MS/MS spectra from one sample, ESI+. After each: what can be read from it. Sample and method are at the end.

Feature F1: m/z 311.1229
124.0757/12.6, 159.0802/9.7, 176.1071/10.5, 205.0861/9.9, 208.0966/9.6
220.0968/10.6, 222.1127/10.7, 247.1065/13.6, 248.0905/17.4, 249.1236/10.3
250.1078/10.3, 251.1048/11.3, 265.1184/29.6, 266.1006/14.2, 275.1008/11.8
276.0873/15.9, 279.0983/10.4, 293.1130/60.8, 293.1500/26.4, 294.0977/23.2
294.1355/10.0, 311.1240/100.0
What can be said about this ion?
Precursor loses NH3 to 294.0977, H2O to 293.1130, CH3NO to 266.1006, CH2O2 to 265.1184. Likely formula C14H18N2O6 ([M+H]+, ion C14H19N2O6+). tR 129 s.

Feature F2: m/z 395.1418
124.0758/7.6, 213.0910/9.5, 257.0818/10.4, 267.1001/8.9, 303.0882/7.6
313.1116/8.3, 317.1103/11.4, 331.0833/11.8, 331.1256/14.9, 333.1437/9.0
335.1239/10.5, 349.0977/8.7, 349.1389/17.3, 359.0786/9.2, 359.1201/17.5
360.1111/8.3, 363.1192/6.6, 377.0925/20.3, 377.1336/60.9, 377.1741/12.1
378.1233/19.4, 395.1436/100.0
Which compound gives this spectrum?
Precursor loses 2 H2O to 359.1201, CH2O2 + H2O to 331.1256. Fragments with one fitting formula: 124.0758 C7H10NO+. Formula: undetermined. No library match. tR 130 s.

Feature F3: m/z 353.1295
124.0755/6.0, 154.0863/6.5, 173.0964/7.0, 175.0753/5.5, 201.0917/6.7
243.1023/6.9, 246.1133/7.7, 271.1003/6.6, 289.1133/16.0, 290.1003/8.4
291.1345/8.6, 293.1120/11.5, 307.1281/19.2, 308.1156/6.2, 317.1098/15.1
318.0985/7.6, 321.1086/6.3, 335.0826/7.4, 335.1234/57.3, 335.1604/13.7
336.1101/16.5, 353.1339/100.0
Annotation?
Reads as metal adduct ion. tR 130 s.

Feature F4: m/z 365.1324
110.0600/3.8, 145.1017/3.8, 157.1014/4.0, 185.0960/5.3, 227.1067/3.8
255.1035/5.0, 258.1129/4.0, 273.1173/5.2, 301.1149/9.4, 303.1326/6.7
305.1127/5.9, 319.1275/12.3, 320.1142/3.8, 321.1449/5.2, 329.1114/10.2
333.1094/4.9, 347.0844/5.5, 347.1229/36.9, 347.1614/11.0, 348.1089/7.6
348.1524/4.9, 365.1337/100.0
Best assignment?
Precursor loses H2O to 347.1229, 2 H2O to 329.1114, CH2O2 to 319.1275. Best ion formula, uncertain: C15H22N2NaO7+. This ion alone may not settle the call. tR 131 s.

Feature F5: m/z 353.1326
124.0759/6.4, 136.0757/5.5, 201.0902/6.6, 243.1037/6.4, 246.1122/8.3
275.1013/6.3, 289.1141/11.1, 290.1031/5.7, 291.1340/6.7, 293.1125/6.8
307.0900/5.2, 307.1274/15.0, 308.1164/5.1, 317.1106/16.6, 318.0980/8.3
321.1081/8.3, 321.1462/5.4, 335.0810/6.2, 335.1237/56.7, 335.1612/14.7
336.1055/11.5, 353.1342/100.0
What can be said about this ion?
Reads as metal adduct ion. tR 131 s.

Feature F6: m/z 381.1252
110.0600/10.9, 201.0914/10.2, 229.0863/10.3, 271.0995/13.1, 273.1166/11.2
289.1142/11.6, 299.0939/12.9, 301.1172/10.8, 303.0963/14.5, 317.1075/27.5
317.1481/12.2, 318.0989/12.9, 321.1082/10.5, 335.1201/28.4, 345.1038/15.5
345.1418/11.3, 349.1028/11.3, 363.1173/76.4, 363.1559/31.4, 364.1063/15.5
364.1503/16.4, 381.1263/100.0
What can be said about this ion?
Precursor loses 2 H2O to 345.1038, CH2O2 to 335.1201. Fragments with one fitting formula: 110.0600 C6H8NO+. Formula: undetermined. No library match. tR 131 s.

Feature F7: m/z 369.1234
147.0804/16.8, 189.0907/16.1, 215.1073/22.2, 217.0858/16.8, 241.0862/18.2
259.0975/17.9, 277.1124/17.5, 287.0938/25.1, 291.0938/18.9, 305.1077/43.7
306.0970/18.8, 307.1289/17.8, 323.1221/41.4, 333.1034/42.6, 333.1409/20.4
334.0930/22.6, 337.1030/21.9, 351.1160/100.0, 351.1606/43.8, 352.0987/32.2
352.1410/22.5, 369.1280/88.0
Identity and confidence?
Precursor loses 2 H2O to 333.1034, CH2O2 + H2O to 305.1077. Formula: undetermined. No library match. tR 132 s.

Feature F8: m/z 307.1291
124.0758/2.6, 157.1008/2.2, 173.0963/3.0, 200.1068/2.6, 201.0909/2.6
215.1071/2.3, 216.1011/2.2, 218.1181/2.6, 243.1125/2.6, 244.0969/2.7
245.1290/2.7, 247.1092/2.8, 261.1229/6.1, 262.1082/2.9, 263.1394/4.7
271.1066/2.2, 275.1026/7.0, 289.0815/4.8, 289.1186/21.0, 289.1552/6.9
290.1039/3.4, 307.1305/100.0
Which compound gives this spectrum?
Precursor loses H2O to 289.1186, CH4O to 275.1026, CO2 to 263.1394, CH2O2 to 261.1229. Best ion formula, uncertain: C15H19N2O5+. tR 132 s.

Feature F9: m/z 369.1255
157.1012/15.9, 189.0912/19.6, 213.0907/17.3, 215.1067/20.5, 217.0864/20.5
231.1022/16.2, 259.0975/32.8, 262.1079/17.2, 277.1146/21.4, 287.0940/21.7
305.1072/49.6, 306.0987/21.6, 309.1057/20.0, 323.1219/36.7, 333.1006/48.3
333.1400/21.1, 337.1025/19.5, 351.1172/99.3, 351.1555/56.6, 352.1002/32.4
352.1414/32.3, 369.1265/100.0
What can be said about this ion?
Reads as metal adduct ion. tR 133 s.

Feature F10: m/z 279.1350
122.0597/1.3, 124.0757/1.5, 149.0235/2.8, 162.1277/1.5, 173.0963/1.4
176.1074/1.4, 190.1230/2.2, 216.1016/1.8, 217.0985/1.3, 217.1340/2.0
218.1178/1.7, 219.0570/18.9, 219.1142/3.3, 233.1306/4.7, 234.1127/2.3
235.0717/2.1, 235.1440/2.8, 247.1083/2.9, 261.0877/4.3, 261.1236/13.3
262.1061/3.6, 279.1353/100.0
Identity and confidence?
Precursor loses H2O to 261.1236, CH4O to 247.1083, CH2O2 to 233.1306, C2H4O2 to 219.1142. Fragments with one fitting formula: 162.1277 C11H16N+, 124.0757 C7H10NO+, 122.0597 C7H8NO+. Formula: undetermined. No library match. tR 133 s.

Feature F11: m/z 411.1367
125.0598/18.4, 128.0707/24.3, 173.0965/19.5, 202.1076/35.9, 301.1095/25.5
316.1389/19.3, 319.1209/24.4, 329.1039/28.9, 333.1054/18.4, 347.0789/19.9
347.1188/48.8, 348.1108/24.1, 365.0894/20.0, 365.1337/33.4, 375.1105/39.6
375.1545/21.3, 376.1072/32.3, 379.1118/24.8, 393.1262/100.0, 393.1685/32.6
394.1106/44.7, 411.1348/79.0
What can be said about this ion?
Precursor loses NH3 to 394.1106, H2O to 393.1262, CH4O to 379.1118. Best ion formula, uncertain: C19H21F2N2O6+. tR 133 s.

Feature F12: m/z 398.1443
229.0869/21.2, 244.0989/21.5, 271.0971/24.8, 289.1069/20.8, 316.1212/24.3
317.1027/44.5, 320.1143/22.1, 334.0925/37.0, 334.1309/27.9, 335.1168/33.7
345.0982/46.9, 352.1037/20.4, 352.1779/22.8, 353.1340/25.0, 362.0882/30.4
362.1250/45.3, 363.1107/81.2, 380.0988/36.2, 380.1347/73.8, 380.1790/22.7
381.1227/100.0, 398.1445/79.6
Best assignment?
Precursor loses H2O to 380.1347, C2H6O to 352.1037. The ion is C18H24NO9+. tR 133 s.

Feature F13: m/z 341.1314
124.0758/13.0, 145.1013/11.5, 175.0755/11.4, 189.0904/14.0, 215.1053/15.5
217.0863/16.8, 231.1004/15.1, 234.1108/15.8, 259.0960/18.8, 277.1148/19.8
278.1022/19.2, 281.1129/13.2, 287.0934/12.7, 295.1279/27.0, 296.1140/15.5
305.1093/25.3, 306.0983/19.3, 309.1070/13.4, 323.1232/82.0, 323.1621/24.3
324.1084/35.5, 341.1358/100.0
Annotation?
Precursor loses CH2O2 + H2O to 277.1148. Fragments with one fitting formula: 145.1013 C11H13+, 124.0758 C7H10NO+. Formula: undetermined. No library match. tR 134 s.

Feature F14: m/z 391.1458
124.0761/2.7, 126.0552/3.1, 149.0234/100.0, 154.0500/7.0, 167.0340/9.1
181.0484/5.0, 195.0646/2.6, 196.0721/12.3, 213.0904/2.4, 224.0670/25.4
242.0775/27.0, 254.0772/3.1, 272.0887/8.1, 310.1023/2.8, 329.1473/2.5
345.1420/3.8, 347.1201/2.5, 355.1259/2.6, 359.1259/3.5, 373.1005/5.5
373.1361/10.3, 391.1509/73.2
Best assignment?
Precursor loses H2O to 373.1361. Candidate ion formulas, none certain: C14H23N4O9+ 0.74. The first would be C14H22N4O9 as [M+H]+. Assuming C14H23N4O9+: fragment formulas: 242.0775 C9H12N3O5+, 224.0670 C9H10N3O4+, 149.0234 C8H5O3+. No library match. tR 135 s.

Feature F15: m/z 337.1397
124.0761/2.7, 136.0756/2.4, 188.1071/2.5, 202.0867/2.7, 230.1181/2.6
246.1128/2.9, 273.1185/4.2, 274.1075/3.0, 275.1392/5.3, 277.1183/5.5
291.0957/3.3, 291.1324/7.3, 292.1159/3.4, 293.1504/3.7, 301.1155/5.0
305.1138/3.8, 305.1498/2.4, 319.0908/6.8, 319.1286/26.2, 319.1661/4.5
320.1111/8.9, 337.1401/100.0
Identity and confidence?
Precursor loses H2O to 319.1286, CH4O to 305.1138, CO2 to 293.1504, C2H4O2 to 277.1183. Best ion formula, uncertain: C16H21N2O6+. tR 135 s.

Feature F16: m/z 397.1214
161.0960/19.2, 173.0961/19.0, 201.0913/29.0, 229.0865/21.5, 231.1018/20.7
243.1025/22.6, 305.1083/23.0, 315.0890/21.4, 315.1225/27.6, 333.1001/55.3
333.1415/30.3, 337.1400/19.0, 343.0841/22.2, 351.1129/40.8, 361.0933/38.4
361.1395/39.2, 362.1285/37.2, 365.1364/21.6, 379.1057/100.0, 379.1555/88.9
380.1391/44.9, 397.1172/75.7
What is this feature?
Formula: undetermined. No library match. tR 135 s.

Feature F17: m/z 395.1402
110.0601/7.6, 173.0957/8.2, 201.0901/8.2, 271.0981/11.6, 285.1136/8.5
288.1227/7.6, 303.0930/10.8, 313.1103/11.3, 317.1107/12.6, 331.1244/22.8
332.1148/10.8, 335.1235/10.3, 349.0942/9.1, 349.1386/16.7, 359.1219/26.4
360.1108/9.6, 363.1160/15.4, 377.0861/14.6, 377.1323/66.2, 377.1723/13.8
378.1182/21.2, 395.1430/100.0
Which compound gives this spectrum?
Precursor loses CH2O2 + H2O to 331.1244. Fragments with one fitting formula: 110.0601 C6H8NO+. Formula: undetermined. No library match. tR 136 s.

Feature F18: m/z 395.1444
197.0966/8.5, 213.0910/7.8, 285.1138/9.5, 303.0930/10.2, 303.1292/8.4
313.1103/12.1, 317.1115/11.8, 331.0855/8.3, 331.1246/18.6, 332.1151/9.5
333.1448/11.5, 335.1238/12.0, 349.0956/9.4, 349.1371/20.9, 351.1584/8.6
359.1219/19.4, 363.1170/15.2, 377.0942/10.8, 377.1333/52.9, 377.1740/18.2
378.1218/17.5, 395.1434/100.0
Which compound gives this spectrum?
Precursor loses H2O to 377.1333, C2H4O2 to 335.1238. Best ion formula, uncertain: C18H23N2O8+. A better scan would help confirm this. tR 137 s.

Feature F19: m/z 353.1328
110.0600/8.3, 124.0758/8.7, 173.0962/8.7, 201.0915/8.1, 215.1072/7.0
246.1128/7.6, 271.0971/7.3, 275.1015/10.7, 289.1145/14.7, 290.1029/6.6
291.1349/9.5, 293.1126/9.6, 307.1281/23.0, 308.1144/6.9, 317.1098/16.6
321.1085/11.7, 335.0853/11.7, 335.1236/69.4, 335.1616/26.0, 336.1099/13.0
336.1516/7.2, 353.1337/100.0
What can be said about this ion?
Precursor loses H2O to 335.1236, CH2O2 to 307.1281, C2H4O2 to 293.1126. Fragment formulas: 335.1236 C16H19N2O6+, 321.1085 C15H17N2O6+, 307.1281 C15H19N2O5+, 293.1126 C14H17N2O5+. Best ion formula, uncertain: C16H21N2O7+. tR 137 s.

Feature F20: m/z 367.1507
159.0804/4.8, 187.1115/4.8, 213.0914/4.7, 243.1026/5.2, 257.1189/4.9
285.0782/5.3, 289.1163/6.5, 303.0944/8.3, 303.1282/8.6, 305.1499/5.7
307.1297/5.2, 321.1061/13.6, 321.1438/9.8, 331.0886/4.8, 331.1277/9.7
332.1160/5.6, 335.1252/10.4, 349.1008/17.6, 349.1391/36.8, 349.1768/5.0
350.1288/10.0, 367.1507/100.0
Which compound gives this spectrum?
Precursor loses CH4O to 335.1252, C2H4O2 to 307.1297. The ion is C17H23N2O7+. A better scan would help confirm this. tR 138 s.

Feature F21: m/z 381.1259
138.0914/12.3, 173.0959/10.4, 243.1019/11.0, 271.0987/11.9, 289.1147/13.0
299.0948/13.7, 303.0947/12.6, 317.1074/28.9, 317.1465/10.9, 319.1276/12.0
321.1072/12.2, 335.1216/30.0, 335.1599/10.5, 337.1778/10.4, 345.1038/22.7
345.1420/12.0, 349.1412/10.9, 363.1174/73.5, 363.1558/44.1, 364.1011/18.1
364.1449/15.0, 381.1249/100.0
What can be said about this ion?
Precursor loses CH2O2 to 335.1216. Fragments with one fitting formula: 138.0914 C8H12NO+. Formula: undetermined. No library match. tR 138 s.

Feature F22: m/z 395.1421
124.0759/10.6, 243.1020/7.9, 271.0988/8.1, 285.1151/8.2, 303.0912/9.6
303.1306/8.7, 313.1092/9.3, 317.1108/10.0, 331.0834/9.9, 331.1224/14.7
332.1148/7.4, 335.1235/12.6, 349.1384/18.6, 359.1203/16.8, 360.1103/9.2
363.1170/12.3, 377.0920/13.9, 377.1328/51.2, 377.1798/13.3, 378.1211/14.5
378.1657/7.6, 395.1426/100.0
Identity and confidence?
Precursor loses H2O to 377.1328, CH4O to 363.1170, 2 H2O to 359.1203. Fragments with one fitting formula: 124.0759 C7H10NO+. Formula: undetermined. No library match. tR 138 s.

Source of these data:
Source given for the study: environmental samples
Instrument: Q Exactive
Study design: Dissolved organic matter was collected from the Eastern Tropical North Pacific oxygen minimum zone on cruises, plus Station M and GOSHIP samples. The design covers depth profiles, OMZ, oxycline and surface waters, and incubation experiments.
Setting: Station M
Method: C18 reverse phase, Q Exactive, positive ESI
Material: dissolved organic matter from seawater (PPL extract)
Extract: solid phase extraction (PPL), methanol
Study: Lab ETNP 2017 and 2018
Repository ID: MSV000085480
